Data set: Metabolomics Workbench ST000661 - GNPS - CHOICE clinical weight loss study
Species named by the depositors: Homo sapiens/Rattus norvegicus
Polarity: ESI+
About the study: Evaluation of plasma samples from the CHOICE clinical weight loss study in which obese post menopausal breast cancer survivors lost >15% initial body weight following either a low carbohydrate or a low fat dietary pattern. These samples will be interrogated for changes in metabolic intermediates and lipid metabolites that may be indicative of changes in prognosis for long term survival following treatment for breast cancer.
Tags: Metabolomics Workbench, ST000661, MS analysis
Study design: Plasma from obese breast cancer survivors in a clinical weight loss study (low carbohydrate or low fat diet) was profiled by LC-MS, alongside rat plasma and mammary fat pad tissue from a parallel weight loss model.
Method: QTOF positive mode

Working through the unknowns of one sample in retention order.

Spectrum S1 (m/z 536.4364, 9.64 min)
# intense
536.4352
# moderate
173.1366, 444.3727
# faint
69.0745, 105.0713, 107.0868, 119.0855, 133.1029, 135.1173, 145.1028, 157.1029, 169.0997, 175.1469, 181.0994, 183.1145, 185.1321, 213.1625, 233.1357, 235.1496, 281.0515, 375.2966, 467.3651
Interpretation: Small ions: 135.1173 C10H15+, 119.0855 C9H11+, 107.0868 C8H11+. No confident formula. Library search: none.

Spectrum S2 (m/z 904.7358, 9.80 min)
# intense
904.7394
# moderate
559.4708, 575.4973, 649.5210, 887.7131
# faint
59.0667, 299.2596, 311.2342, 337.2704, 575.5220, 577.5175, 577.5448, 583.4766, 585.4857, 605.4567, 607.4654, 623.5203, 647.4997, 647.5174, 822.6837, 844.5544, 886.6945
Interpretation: Tentative composition C58H98NO6+. Class: Glycerolipids. Estimated probability 0.88.
Peak assignments: m/z 904.7394 C58H98NO6+ precursor | m/z 887.7131 C58H95O6+ (NH3 lost) | m/z 649.5210 C43H69O4+ | m/z 605.4567 C40H61O4+ | m/z 585.4857 C38H65O4+ | m/z 577.5175 C37H69O4+ | m/z 559.4708 C36H63O4+ | m/z 299.2596 C18H35O3+

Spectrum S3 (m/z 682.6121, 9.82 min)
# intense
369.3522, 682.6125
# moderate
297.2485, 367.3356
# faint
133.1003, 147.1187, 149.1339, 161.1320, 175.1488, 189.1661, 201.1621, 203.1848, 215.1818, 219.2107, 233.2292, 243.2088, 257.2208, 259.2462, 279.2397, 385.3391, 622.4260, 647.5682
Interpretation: Lipid CE 18:2;O (C45H76O3, [M+NH4]+); chains and positions are not fixed. This scan alone may not settle the call. Estimated probability 0.92.
Peak assignments: m/z 682.6125 C45H80NO3+ precursor | m/z 369.3522 C27H45+ | m/z 367.3356 C27H43+ | m/z 175.1488 C13H19+

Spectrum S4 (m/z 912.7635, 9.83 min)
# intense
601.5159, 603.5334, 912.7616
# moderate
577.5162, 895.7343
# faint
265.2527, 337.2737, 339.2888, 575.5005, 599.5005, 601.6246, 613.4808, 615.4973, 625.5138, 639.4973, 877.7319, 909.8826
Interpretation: Tentative composition C57H102NO7+. This scan alone may not settle the call.

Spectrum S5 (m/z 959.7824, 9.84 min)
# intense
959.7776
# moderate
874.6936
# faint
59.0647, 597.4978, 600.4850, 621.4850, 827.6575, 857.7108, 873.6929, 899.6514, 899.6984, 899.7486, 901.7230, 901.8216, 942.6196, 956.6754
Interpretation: Tentative composition C61H103N2O6+. This ion alone may not settle the call. Estimated probability 0.78.
Peak assignments: m/z 959.7776 C61H103N2O6+ precursor | m/z 901.7230 C58H95NO6+• | m/z 899.7486 C60H99O5+ (CH4N2O lost) | m/z 899.6984 C58H93NO6+• | m/z 874.6936 C56H92NO6+ (C5H11N lost) | m/z 873.6929 C57H93O6+ (C4H10N2 lost) | m/z 857.7108 C56H93N2O4+ (C5H10O2 lost)

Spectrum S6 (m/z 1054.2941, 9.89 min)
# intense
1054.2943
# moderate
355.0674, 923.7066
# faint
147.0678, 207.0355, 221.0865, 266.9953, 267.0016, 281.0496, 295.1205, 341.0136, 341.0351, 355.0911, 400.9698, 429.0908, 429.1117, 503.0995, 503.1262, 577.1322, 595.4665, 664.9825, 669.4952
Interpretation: Reads as siloxane background ion. This scan alone may not settle the call. Estimated probability 0.93.

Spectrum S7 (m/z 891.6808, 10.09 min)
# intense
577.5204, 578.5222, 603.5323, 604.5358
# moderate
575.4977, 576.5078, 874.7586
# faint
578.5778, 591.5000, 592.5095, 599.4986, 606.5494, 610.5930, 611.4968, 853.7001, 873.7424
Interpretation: Tentative composition C55H96KO6+.
Peak assignments: m/z 611.4968 C42H68K+ | m/z 604.5358 C41H73K+• | m/z 603.5323 C39H71O4+ | m/z 599.4986 C41H68K+ | m/z 591.5000 C37H67O5+ | m/z 578.5222 C39H71K+• | m/z 577.5204 C37H69O4+ | m/z 576.5078 C39H69K+• | m/z 575.4977 C39H68K+

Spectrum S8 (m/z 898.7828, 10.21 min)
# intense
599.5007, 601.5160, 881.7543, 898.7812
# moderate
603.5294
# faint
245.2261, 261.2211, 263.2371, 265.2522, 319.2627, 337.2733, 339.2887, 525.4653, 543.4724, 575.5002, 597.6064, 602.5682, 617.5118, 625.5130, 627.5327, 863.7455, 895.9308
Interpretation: Ion formula C57H104NO6+; adduct and structure open.
